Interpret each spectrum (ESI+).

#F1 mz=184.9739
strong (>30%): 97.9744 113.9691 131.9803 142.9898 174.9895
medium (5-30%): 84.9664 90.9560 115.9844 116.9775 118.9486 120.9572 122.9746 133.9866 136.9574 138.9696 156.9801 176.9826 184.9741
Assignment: Likely inorganic or metal-containing ion. Confidence 0.80. RT 13 s.

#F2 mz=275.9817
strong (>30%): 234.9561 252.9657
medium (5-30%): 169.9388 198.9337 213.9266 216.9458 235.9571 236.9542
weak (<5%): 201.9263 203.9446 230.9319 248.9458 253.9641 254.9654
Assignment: Likely inorganic or metal-containing ion. Confidence 0.80. RT 8 s.

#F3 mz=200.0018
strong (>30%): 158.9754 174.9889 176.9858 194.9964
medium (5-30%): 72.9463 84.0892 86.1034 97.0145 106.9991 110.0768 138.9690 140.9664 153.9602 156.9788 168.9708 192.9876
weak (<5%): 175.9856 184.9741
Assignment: Likely inorganic or metal-containing ion. Confidence 0.80. RT 76 s.

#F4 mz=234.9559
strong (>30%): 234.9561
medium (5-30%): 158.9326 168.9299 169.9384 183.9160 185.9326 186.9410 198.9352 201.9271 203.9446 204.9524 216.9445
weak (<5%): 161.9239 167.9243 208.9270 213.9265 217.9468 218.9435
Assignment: Likely inorganic or metal-containing ion. Confidence 0.80. RT 3 s.

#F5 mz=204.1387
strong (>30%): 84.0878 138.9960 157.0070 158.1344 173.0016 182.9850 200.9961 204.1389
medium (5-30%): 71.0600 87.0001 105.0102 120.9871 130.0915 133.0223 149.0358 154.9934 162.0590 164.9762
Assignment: Mass differences fit CH2O2 to 158.1344. RT 33 s.

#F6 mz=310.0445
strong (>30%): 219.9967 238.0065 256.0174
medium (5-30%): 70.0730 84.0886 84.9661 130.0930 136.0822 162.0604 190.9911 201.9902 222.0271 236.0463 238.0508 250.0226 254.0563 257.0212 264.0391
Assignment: Mass differences fit CH2O2 to 264.0391, C2H4O2 to 250.0226. RT 34 s.

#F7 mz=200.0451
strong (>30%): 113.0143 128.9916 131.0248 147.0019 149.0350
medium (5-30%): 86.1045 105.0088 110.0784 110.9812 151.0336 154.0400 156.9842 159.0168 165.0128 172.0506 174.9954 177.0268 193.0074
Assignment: Mass differences fit CO to 172.0506, CH2O2 to 154.0400. RT 29 s.

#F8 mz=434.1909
strong (>30%): 201.0737 [C13H13S+] 434.1904 [precursor]
medium (5-30%): 72.0890 84.0894 127.0911 147.1200 [C8H19S+] 169.1030 [C13H13+] 170.1050 235.0598 240.1721 [C12H22N3O2+ loss of C5H10N2O2S2] 257.1985 [C12H25N4O2+ loss of C5H7NO2S2] 272.1454 [C12H22N3O2S+ loss of C5H10N2O2S] 289.1734 [C12H25N4O2S+ loss of C5H7NO2S] 304.1167 [C12H22N3O2S2+ loss of C5H10N2O2] 306.1312 323.1575 392.1807 [C15H30N5O3S2+ loss of C2H2O] 416.1817 [C17H30N5O3S2+ loss of H2O]
Assignment: C17H32N5O4S2+; most likely C17H31N5O4S2 as [M+H]+. No structure assigned. A better scan would help confirm this. Confidence 0.81. RT 36 s.

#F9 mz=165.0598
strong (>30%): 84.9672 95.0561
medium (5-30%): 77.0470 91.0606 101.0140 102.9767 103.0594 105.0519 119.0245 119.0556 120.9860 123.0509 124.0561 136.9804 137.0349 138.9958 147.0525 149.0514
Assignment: Likely inorganic or metal-containing ion. A better scan would help confirm this. Confidence 0.65. RT 26 s.

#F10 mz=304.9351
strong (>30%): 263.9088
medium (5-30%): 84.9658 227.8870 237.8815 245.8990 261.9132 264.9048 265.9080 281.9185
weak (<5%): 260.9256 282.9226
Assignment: Likely inorganic or metal-containing ion. Confidence 0.80. RT 6 s.

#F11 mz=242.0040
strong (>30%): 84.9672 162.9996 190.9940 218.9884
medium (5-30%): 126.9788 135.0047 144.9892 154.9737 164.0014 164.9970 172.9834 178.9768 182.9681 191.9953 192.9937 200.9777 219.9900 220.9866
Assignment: Likely inorganic or metal-containing ion. Confidence 0.80. RT 21 s.

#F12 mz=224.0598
strong (>30%): 162.0604 [C6H12NO2S+ loss of CH2O3]
medium (5-30%): 116.0556 134.0656 [C5H12NOS+ loss of C2H2O4] 144.0505 163.0637 164.0396 [C5H10NO3S+ loss of C2H4O2]
weak (<5%): 84.0878 106.0715 107.0554
Assignment: Ion formula probably C7H14NO5S+. This ion alone may not settle the call. Confidence 0.61. RT 45 s.

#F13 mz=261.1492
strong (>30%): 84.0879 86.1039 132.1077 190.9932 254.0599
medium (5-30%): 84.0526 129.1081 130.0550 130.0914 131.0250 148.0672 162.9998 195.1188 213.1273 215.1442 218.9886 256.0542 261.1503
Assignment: Mass differences fit CH2O2 to 215.1442, C5H7NO3 to 132.1077, C5H8O4 to 129.1081. RT 33 s.

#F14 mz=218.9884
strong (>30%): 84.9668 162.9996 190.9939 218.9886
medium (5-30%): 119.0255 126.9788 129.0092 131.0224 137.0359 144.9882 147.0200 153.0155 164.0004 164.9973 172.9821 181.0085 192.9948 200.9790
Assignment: Mass differences fit H2O to 200.9790, CO to 190.9939, CH2O2 to 172.9821, C2H2O3 to 144.9882. RT 21 s.

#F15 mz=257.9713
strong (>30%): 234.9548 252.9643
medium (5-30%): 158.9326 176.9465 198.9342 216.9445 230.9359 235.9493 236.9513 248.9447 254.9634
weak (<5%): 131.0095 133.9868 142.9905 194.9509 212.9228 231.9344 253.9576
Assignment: Likely inorganic or metal-containing ion. Confidence 0.80. RT 6 s.

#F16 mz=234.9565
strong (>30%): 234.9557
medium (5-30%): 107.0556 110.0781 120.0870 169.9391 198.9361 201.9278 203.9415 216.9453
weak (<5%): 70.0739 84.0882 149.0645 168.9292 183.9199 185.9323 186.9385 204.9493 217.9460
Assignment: Likely inorganic or metal-containing ion. Confidence 0.80. RT 80 s.

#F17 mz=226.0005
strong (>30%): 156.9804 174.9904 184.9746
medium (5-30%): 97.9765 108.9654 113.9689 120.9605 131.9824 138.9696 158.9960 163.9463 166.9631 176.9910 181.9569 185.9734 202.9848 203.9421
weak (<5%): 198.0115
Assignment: Likely inorganic or metal-containing ion. Confidence 0.80. RT 9 s.

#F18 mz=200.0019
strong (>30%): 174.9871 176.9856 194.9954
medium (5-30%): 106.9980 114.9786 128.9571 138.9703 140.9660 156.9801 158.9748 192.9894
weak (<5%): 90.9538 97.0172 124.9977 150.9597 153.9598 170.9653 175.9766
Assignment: Likely inorganic or metal-containing ion. Confidence 0.80. RT 5 s.

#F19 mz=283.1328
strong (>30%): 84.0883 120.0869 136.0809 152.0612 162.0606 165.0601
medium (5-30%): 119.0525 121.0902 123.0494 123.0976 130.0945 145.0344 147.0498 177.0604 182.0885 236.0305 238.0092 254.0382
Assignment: Ion formula probably C13H19N2O5+. A better scan would help confirm this. Much of the strong signal is not assigned to this ion. RT 47 s.

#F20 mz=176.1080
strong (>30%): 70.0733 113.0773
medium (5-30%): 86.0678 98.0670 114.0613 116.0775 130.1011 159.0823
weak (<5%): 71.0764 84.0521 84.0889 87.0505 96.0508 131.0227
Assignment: Ion formula probably C11H14NO+. This ion alone may not settle the call. Much of the strong signal is not assigned to this ion. RT 16 s.

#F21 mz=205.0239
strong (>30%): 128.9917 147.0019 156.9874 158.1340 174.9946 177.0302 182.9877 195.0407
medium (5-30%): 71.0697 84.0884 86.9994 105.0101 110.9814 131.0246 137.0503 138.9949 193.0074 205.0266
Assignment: Probably not a sample metabolite as such: iron adduct ion, FeC6H15NOS+. A better scan would help confirm this. Confidence 0.93. RT 27 s.

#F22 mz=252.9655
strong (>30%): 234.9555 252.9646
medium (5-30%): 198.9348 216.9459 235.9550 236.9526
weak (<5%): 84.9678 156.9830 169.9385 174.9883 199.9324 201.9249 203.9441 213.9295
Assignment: Likely inorganic or metal-containing ion. Confidence 0.80. RT 2 s.

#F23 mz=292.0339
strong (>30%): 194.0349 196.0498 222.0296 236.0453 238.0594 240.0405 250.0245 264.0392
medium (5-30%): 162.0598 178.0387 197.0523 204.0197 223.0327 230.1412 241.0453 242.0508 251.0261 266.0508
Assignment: Probably not a sample metabolite as such: calcium adduct ion, CaC12H14NO3S+. Confidence 0.84. RT 35 s.

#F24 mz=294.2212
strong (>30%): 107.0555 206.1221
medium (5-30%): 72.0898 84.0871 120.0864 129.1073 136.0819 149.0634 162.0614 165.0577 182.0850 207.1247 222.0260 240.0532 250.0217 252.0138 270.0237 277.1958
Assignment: Ion formula probably C16H28N3O2+. A better scan would help confirm this. Much of the strong signal is not assigned to this ion. RT 50 s.

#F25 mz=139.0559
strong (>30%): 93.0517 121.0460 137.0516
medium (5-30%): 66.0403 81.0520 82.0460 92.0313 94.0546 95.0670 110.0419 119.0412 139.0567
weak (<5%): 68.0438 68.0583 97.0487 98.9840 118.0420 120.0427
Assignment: Mass differences fit H2O to 121.0460, CO2 to 95.0670. RT 26 s.

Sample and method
Organism: Mus musculus
Instrument: impact
Run details: health: Chagas disease (infected); material: feces; infection phase: post; extract: 50% methanol; latitude and longitude as deposited: 32.84 N, 117.26 W; method: LC-MS C18 positive ESI, maXis Impact; treatment: Trypanosoma cruzi infection (CL+Luc); time: day 10 post-infection
